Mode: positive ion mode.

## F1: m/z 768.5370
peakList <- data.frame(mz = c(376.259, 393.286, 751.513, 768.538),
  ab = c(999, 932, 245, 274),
  assignment = c("C21H34N3O3+", "C21H37N4O3+", "C42H67N6O6+", "precursor"))
Result: [2M+NH4]+ of C21H33N3O3; best candidate, uncertain: CC(C)(C)C(=O)Nc1cc(NC(=O)C(C)(C)C)cc(NC(=O)C(C)(C)C)c1. Another ion of the same compound would help confirm this. tR 35 s.

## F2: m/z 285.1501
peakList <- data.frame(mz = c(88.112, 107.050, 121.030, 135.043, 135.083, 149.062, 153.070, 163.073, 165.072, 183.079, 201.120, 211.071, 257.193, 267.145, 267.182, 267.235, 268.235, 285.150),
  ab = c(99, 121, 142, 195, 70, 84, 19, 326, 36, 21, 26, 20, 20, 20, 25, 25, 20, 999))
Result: Small ions: 88.112 C5H14N+. tR 51 s.

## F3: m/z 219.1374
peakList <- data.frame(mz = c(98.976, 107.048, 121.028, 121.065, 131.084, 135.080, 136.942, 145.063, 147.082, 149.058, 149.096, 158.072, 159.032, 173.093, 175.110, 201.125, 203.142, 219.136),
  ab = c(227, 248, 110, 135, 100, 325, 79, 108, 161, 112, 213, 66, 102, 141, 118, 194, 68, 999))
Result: Unassigned. tR 44 s.

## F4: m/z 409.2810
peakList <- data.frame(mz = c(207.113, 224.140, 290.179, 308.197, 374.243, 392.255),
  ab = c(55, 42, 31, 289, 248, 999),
  assignment = c("C11H15N2O2+", "C11H18N3O2+", NA, "C16H26N3O3+", "C21H32N3O3+", "C21H34N3O4+"))
Result: Tentative composition C21H37N4O4+. tR 50 s.
Chance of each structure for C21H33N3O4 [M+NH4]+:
CC(C)(C)C(=O)Nc1cc(NC(=O)C(C)(C)C)c(O)c(NC(=O)C(C)(C)C)c1 (in silico), p=0.17
not listed, p=0.83

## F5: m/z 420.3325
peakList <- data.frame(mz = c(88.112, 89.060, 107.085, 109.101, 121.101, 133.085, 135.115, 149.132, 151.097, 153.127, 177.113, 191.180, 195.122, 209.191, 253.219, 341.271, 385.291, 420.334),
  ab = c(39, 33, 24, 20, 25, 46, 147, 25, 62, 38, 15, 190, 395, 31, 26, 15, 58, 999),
  assignment = c(NA, NA, NA, "C8H13+", "C9H13+", NA, NA, "C11H17+", "C6H15O4+", "C10H17O+", NA, "C14H23+", "C8H19O5+", "C14H25O+", NA, NA, NA, "precursor"))
Result: Ion C22H46NO6+, likely [M+NH4]+ of C22H42O6; structure open. tR 50 s.

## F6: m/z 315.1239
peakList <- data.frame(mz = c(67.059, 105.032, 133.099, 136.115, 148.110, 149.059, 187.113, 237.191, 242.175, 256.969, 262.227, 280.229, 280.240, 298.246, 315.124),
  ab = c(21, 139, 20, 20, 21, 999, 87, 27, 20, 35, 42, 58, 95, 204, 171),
  assignment = c(NA, NA, NA, NA, NA, "C9H9O2+", NA, NA, NA, NA, NA, NA, NA, NA, "precursor"))
Result: [M+H]+ of C18H18O5; best candidate, uncertain: Diethylene glycol dibenzoate, O=C(OCCOCCOC(=O)c1ccccc1)c1ccccc1. A better scan would help confirm this. tR 44 s.
Chance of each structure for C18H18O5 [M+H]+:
Diethylene glycol dibenzoate, O=C(OCCOCCOC(=O)c1ccccc1)c1ccccc1, p=0.52
not listed, p=0.48

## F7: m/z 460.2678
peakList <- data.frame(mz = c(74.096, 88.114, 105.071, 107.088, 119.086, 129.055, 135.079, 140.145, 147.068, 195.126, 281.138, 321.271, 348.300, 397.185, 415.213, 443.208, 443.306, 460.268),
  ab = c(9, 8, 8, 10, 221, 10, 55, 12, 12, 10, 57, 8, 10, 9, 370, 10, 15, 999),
  assignment = c(NA, NA, NA, NA, "C9H11+", NA, NA, NA, NA, NA, "C15H21O5+", NA, NA, NA, "C24H31O6+", NA, NA, "precursor"))
Result: Tentative composition C26H38NO6+. tR 39 s.

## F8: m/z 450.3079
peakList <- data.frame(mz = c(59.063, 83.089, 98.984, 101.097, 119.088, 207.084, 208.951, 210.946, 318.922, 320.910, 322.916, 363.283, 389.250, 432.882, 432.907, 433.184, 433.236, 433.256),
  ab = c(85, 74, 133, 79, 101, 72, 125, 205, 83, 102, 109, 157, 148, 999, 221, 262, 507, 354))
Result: Tentative composition C23H40N5O4+. Another ion of the same compound would help confirm this. tR 50 s.

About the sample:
Organism: Mus musculus
Time: 16 weeks of age
Treatment: high-fat diet
Strain: C57BL/6
Material: dorsal root ganglia
Project: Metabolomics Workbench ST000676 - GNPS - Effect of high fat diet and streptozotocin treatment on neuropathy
